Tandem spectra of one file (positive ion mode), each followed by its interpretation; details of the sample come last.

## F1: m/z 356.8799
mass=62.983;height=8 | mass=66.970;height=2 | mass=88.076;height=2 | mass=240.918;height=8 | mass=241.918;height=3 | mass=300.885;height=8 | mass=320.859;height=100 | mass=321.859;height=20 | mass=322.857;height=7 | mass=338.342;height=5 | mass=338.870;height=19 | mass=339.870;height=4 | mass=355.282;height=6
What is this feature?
Reads as inorganic or metal-containing ion. Estimated probability 0.80. RT = 1406 s

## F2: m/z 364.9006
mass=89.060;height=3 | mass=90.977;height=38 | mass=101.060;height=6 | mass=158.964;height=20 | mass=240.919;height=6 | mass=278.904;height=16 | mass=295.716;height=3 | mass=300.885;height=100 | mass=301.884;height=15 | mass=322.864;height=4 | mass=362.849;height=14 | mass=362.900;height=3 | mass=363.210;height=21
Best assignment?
Reads as inorganic or metal-containing ion. Estimated probability 0.80. RT = 1419 s

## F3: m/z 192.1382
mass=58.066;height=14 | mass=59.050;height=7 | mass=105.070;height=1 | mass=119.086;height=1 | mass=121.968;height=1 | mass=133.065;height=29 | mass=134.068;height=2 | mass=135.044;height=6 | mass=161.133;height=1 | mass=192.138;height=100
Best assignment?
Ion C12H18NO+, likely [M+H]+ of C12H17NO; structure open. Estimated probability 0.75. RT = 1409 s.
Peaks: 58.066 = C3H8N+ | 59.050 = C3H7O+ | 133.065 = C9H9O+ (C3H9N lost) | 192.138 = C12H18NO+ (precursor)

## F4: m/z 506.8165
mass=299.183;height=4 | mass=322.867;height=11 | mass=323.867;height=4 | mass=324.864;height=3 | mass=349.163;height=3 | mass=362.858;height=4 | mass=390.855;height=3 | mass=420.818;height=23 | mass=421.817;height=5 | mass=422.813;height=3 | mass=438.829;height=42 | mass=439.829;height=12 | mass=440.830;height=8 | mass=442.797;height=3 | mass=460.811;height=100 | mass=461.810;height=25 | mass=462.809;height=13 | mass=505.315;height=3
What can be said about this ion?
Reads as inorganic or metal-containing ion. Estimated probability 0.80. RT = 1414 s

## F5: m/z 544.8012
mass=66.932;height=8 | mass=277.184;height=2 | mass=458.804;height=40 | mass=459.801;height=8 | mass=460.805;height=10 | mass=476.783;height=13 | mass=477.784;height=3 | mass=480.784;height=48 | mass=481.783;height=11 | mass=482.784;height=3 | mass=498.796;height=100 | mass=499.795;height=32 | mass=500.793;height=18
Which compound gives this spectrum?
Reads as inorganic or metal-containing ion. Estimated probability 0.80. RT = 1417 s

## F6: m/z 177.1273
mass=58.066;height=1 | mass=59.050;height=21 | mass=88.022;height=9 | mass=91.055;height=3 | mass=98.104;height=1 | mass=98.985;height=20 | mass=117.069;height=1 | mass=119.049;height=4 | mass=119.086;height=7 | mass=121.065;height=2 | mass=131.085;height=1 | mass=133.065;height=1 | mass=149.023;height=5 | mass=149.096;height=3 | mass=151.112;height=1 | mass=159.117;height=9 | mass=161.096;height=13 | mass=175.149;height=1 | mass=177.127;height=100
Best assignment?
Ion C12H17O+, likely [M+H]+ of C12H16O; structure open. Estimated probability 0.89. RT = 1414 s.
Peaks: 59.050 = C3H7O+ | 91.055 = C7H7+ (C5H10O lost) | 117.069 = C9H9+ (C3H8O lost) | 119.049 = C8H7O+ (C4H10 lost) | 119.086 = C9H11+ (C3H6O lost) | 121.065 = C8H9O+ (C4H8 lost) | 131.085 = C10H11+ (C2H6O lost) | 133.065 = C9H9O+ (C3H8 lost) | 149.096 = C10H13O+ (C2H4 lost) | 159.117 = C12H15+ (H2O lost) | 161.096 = C11H13O+ (CH4 lost) | 177.127 = C12H17O+ (precursor)

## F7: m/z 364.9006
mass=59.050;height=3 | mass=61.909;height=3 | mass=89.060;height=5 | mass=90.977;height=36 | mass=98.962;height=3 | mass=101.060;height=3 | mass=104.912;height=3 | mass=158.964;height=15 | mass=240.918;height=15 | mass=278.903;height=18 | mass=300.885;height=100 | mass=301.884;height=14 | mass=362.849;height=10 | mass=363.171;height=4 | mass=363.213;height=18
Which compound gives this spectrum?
Reads as inorganic or metal-containing ion. Estimated probability 0.80. RT = 1406 s

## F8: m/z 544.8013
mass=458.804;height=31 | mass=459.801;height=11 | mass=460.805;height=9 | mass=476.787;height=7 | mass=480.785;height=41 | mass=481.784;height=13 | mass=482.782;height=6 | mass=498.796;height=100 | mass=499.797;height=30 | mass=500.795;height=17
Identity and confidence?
Reads as inorganic or metal-containing ion. Estimated probability 0.80. RT = 1404 s

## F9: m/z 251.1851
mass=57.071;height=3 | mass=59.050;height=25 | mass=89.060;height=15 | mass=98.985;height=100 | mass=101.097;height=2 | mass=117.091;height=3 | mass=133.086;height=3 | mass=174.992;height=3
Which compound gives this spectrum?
The ion is C12H27O5+. Some main peaks are unassigned, so the spectrum may be mixed. RT = 1412 s

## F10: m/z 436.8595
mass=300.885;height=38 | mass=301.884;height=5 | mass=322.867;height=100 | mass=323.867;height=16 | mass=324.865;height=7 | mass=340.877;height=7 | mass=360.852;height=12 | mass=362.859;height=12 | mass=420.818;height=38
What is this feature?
Reads as inorganic or metal-containing ion. Estimated probability 0.80. RT = 1406 s

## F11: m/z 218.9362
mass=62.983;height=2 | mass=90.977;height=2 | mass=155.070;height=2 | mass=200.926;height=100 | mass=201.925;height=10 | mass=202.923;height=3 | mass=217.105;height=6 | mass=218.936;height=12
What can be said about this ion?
Reads as inorganic or metal-containing ion. Estimated probability 0.80. RT = 1427 s

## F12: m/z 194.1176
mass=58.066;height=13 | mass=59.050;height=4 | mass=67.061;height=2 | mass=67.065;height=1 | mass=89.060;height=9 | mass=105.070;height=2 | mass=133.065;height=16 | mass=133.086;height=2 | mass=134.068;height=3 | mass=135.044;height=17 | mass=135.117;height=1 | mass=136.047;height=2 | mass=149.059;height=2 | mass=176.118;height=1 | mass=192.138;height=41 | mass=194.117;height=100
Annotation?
Ion C11H16NO2+, likely [M+H]+ of C11H15NO2; structure open. Estimated probability 0.82. RT = 1409 s.
Structure candidates for C11H15NO2 [M+H]+, most likely first: 3,4-Methylenedioxy-N-methylamphetamine (MDMA), CNC(C)Cc1ccc2c(c1)OCO2: 0.44 | 1-(3H-1,2-benzodioxol-6-yl)-N-methylpropan-2-amine, CNC(C)Cc1ccc2c(c1)OOC2: 0.06 | 1,3-Benzodioxolylbutanamine, CCC(N)Cc1ccc2c(c1)OCO2: 0.06 | other: 0.44
Peaks: 58.066 = C3H8N+ | 59.050 = C3H7O+ | 133.065 = C9H9O+ (C2H7NO lost) | 135.044 = C8H7O2+ (C3H9N lost) | 194.117 = C11H16NO2+ (precursor)

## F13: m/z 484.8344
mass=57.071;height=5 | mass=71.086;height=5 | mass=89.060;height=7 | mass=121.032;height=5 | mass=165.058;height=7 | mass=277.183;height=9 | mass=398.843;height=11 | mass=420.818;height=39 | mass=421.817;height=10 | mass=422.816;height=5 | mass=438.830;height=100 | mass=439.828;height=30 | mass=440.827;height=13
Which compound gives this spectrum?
Reads as inorganic or metal-containing ion. Estimated probability 0.80. RT = 1414 s

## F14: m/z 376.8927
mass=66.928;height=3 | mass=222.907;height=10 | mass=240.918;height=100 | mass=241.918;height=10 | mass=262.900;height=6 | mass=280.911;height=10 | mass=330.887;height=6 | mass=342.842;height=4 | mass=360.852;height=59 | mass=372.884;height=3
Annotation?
Reads as inorganic or metal-containing ion. Estimated probability 0.80. RT = 1417 s

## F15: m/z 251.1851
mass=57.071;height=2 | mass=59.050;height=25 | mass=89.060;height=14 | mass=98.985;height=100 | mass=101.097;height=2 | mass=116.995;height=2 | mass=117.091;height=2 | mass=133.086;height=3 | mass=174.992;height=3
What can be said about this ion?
The ion is C12H27O5+. Some main peaks are unassigned, so the spectrum may be mixed. RT = 1398 s

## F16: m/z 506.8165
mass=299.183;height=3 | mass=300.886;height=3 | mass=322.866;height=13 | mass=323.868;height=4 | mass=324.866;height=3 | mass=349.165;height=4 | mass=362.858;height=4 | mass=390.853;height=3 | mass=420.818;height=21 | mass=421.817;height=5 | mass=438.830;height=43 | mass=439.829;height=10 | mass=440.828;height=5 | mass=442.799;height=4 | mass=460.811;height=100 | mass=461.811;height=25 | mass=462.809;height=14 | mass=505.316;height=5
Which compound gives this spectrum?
Reads as inorganic or metal-containing ion. Estimated probability 0.80. RT = 1427 s

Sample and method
Organism: Thalassiosira weissflogii
Instrument: Q Exactive Plus
Study design: A mannose-rich polymer (slime) from the diatom Thalassiosira weissflogii was partly hydrolyzed with mild acid or hydrogen peroxide and compared with an untreated control. The aim is to characterise the polysaccharide by its sugar fragments using HILIC LC-MS/MS.
Material: mannose-rich polymer (slime)
Treatment: hydrogen peroxide hydrolysis (3% H2O2, 50 C, 8 h)
Title: Cut slime Mannose partlial hydrolysis 1-10dilution LC-MS HILIC Orbitrap pos+neg MSMStop5
